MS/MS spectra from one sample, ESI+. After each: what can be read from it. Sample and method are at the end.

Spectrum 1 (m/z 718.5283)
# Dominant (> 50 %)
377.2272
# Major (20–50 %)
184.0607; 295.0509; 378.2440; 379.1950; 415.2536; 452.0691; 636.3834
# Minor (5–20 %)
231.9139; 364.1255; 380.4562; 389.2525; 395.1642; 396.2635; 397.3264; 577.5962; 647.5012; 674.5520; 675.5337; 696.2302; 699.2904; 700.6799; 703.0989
Formula candidates: C39H78NO6P2+ (score 0.09, explains 66%). Retention time: 3135 s.

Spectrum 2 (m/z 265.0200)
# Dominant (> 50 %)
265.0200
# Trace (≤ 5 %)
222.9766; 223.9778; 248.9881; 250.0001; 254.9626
Reads as inorganic or metal-containing ion. (p = 0.80). Retention time: 3218 s.

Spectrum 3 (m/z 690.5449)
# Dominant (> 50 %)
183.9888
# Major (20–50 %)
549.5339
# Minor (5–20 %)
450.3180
Ion formula probably C38H77NO7P+. A better scan would help confirm this. Retention time: 3107 s.

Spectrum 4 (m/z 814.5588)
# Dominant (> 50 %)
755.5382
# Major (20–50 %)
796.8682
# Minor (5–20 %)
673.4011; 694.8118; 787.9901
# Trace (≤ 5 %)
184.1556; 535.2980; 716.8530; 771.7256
Ion formula probably C42H82NNaO10P+. Another ion of the same compound would help confirm this. Retention time: 3094 s.

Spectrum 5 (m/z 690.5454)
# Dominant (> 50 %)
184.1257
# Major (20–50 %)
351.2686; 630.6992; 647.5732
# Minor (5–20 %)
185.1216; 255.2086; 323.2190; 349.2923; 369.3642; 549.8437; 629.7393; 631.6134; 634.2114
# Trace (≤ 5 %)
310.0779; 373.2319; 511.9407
Likely the lipid PC O-30:1 (C38H76NO7P, [M+H]+). A better scan would help confirm this. (p = 0.78). Retention time: 3036 s.
Annotated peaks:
- 351.2686 C25H35O+

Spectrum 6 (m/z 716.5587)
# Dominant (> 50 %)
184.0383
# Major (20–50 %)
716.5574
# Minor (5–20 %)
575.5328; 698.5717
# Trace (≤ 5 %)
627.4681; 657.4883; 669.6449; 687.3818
Ion formula probably C40H79NO7P+. A better scan would help confirm this. Retention time: 2973 s.

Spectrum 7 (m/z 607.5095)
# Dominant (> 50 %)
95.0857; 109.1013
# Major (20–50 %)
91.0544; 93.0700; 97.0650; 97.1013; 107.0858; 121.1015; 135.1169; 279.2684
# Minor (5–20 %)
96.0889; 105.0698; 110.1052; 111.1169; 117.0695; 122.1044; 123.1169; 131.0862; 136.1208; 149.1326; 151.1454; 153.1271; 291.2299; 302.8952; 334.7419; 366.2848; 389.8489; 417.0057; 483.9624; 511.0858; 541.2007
Ion formula probably C41H67O3+. Retention time: 3173 s.
Annotated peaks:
- 91.0544 C7H7+
- 93.0700 C7H9+
- 95.0857 C7H11+
- 97.0650 C6H9O+
- 97.1013 C7H13+
- 105.0698 C8H9+
- 107.0858 C8H11+
- 109.1013 C8H13+
- 111.1169 C8H15+
- 117.0695 C9H9+
- 121.1015 C9H13+
- 123.1169 C9H15+
- 131.0862 C10H11+
- 135.1169 C10H15+
- 149.1326 C11H17+
- 153.1271 C10H17O+
- 279.2684 C19H35O+

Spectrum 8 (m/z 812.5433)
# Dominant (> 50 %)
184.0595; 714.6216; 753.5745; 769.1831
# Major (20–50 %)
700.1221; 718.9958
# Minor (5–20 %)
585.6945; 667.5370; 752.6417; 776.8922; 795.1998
Ion formula probably C44H79NO10P+. Retention time: 3016 s.

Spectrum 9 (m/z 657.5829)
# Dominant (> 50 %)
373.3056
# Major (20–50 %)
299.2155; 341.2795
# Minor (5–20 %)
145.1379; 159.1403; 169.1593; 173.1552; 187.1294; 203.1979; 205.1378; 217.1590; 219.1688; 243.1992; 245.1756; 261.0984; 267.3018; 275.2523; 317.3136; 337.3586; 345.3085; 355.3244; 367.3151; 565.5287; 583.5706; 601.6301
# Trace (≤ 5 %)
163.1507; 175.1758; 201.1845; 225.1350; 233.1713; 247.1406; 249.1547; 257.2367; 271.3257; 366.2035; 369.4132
The ion is C43H77O4+. A better scan would help confirm this. Retention time: 3152 s.

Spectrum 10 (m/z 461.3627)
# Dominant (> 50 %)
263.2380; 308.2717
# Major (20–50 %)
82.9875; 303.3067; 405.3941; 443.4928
Ion formula probably C29H49O4+. (p = 0.77). Retention time: 3150 s.
Ranked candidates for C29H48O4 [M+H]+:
- Lexacalcitol, C=C1C(=CC=C2CCCC3(C)C2CCC3C(C)OCCCC(O)(CC)CC)CC(O)CC1O (0.15)
- none of these (0.85)
Annotated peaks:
- 263.2380 C18H31O+

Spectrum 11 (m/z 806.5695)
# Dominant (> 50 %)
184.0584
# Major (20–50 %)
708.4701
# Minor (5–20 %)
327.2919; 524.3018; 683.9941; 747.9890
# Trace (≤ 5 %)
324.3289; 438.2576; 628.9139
Ion formula probably C46H81NO8P+. Retention time: 3049 s.

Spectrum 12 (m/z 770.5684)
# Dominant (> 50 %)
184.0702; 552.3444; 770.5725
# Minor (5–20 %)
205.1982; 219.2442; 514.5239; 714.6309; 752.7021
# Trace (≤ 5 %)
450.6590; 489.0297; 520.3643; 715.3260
The ion is C43H81NO8P+. Retention time: 2984 s.

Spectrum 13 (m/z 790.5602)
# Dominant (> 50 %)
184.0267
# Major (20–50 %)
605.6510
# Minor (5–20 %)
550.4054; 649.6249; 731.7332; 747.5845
Ion formula probably C42H81NO10P+. A better scan would help confirm this. Retention time: 3130 s.

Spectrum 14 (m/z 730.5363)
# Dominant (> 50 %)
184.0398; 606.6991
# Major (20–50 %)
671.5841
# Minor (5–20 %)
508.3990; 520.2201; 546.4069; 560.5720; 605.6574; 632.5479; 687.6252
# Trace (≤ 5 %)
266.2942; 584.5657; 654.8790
The ion is C40H77NO8P+. A better scan would help confirm this. Retention time: 3197 s.

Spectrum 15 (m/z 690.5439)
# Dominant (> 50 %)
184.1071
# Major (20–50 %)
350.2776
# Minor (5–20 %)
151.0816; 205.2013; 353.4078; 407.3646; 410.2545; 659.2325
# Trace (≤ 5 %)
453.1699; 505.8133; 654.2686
The ion is C38H77NO7P+. A better scan would help confirm this. Retention time: 2975 s.

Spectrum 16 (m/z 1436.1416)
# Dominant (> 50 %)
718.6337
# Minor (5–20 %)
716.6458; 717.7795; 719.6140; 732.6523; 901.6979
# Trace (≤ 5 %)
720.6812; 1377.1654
Ion formula probably C80H161N2O14P2+. Another ion of the same compound would help confirm this. Some main peaks are unassigned, so the spectrum may be mixed. Retention time: 3200 s.

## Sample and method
Sample origin: Homo sapiens
MS platform: LTQ Orbitrap Velos
Preparation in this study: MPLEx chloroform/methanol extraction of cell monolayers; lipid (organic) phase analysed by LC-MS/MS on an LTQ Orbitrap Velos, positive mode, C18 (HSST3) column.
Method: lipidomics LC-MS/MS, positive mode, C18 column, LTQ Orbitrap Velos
Strain: Calu-3
Material: cultured lung cells, lipid extract
Extract: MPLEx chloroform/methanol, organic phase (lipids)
Time: 12 h
Treatment: mock infection
Dataset: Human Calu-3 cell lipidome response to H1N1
